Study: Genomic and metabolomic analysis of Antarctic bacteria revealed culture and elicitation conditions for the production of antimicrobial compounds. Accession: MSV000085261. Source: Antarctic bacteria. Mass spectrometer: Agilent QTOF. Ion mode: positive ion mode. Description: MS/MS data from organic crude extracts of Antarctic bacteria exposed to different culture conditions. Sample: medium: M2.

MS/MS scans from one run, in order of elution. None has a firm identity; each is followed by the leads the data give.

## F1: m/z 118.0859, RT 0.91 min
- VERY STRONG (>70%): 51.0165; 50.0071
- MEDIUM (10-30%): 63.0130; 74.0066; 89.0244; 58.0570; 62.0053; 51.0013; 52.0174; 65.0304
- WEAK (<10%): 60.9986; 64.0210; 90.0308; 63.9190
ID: Ion formula C5H12NO2+; adduct and structure open. This scan alone may not settle the call. Some main peaks are unassigned, so the spectrum may be mixed.

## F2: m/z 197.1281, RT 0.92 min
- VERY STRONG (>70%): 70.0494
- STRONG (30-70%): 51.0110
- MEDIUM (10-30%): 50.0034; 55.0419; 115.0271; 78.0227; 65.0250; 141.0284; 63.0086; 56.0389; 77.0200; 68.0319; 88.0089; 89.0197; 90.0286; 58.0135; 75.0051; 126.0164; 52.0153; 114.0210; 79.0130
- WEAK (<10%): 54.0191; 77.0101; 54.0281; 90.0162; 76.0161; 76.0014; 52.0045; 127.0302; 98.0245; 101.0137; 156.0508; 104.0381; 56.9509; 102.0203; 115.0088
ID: Ion formula probably C10H17N2O2+. This scan alone may not settle the call. Some main peaks are unassigned, so the spectrum may be mixed.

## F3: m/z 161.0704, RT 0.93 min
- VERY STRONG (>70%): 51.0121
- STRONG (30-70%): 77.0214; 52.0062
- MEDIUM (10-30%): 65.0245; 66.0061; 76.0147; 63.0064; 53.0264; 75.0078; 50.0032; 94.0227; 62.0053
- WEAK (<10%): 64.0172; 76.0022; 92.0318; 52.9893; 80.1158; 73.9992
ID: Formula: undetermined. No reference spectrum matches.

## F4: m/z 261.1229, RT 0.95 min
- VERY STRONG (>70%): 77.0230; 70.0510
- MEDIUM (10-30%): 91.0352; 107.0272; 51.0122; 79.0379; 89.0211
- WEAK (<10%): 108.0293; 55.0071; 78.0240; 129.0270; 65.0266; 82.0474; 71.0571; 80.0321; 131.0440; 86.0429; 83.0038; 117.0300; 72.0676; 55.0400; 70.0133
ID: Tentatively cyclo(tyrosyl-prolyl), O=C1NC(Cc2ccc(O)cc2)C(=O)N2CCCC12 or a related isomer (C14H16N2O3, [M+H]+). Class: Carboxylic acids and derivatives. This scan alone may not settle the call.
Candidates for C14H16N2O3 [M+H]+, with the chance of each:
cyclo(tyrosyl-prolyl), O=C1NC(Cc2ccc(O)cc2)C(=O)N2CCCC12 (0.67)
other (0.33)
Fragment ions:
m/z 77.0230 C2H5O3+ (loss of C12H12N2)
m/z 79.0379 C2H7O3+ (loss of C12H10N2)
m/z 131.0440 C4H7N2O3+ (loss of C10H10)

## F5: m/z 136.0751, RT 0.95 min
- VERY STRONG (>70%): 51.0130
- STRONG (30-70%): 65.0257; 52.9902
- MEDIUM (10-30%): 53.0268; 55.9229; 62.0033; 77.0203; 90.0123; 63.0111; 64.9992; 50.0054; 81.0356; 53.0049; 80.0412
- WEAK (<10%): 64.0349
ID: Ion formula probably C8H10NO+. This scan alone may not settle the call. Some main peaks are unassigned, so the spectrum may be mixed.

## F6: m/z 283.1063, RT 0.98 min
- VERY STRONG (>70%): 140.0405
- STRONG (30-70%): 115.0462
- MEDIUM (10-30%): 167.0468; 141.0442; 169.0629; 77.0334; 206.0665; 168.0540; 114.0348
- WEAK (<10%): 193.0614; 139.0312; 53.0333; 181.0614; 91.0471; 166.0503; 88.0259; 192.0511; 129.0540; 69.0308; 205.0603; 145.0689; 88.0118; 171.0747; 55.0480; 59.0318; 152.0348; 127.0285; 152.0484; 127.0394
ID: Ion formula C16H15N2O3+; adduct and structure open. This scan alone may not settle the call. Some main peaks are unassigned, so the spectrum may be mixed.

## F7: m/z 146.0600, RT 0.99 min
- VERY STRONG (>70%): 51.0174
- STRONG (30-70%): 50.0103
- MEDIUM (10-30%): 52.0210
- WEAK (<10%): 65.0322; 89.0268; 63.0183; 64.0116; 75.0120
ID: Ion formula C9H8NO+; adduct and structure open. Some main peaks are unassigned, so the spectrum may be mixed.

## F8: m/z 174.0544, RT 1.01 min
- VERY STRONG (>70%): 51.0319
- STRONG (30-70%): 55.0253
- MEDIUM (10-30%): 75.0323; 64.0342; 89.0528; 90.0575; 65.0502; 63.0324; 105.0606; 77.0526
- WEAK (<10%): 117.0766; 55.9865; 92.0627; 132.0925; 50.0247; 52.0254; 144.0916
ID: Ion formula C10H8NO2+; adduct and structure open. This scan alone may not settle the call.

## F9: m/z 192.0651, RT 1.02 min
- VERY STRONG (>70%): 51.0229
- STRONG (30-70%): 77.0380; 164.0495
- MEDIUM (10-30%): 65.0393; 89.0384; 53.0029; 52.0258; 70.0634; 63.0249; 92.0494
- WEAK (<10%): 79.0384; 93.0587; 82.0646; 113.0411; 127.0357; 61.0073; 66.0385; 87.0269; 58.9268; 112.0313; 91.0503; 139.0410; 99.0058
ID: C10H10NO3+; most likely C10H9NO3 as [M+H]+. No structure assigned.
Fragment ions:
m/z 51.0229 C4H3+ (loss of C6H7NO3)
m/z 53.0029 C3HO+ (loss of C7H9NO2)
m/z 65.0393 C5H5+ (loss of C5H5NO3)
m/z 77.0380 C6H5+ (loss of C4H5NO3)
m/z 89.0384 C7H5+ (loss of C3H5NO3)
m/z 92.0494 C6H6N+ (loss of C4H4O3)

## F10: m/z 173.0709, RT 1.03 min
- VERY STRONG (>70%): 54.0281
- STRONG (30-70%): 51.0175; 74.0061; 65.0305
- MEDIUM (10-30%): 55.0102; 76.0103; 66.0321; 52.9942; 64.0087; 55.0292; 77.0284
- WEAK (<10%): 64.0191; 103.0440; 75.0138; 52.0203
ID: Ion formula C10H9N2O+; adduct and structure open. This scan alone may not settle the call. Some main peaks are unassigned, so the spectrum may be mixed.

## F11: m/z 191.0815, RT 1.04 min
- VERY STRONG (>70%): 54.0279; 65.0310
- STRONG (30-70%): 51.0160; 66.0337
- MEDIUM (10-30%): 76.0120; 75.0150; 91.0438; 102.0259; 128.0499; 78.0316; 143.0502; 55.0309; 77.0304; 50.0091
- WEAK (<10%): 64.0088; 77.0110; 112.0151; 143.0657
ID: Ion formula C10H11N2O2+; adduct and structure open. This scan alone may not settle the call. Some main peaks are unassigned, so the spectrum may be mixed.

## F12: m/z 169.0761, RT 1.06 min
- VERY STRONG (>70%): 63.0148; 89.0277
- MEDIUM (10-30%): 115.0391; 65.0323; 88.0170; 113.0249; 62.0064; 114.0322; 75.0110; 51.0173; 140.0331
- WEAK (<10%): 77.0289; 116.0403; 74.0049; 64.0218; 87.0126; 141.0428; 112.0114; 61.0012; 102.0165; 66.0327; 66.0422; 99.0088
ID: Ion formula C11H9N2+; adduct and structure open. This scan alone may not settle the call. Some main peaks are unassigned, so the spectrum may be mixed.

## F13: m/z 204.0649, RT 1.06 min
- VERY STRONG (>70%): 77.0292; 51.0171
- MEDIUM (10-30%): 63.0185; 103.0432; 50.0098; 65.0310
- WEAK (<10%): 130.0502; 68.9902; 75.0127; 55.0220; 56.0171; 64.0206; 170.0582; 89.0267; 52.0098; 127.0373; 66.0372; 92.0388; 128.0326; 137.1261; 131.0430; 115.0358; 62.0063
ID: Ion formula probably C11H10NO3+. This scan alone may not settle the call. Some main peaks are unassigned, so the spectrum may be mixed.

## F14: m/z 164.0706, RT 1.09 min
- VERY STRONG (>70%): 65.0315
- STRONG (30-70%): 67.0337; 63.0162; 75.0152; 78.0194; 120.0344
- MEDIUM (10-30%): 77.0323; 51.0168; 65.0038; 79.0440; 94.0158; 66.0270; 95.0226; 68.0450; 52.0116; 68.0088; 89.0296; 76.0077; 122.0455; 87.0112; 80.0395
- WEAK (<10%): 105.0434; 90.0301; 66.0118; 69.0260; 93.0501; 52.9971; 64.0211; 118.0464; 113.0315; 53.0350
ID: Ion formula probably C9H10NO2+. This scan alone may not settle the call. Some main peaks are unassigned, so the spectrum may be mixed.

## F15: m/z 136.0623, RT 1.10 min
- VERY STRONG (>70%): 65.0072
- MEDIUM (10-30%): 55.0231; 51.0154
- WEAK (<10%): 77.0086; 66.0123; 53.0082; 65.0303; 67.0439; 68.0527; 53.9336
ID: Ion formula probably C5H6N5+. This scan alone may not settle the call. Some main peaks are unassigned, so the spectrum may be mixed.

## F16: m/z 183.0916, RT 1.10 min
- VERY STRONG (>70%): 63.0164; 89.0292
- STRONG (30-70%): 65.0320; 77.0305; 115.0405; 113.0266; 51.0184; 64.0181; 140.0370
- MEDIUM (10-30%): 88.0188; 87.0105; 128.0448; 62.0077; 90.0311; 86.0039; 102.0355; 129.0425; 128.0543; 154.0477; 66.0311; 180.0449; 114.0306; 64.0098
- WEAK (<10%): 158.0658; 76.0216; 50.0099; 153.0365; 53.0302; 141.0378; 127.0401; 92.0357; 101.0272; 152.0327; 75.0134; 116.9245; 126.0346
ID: Ion formula probably C12H11N2+. This scan alone may not settle the call. Some main peaks are unassigned, so the spectrum may be mixed.
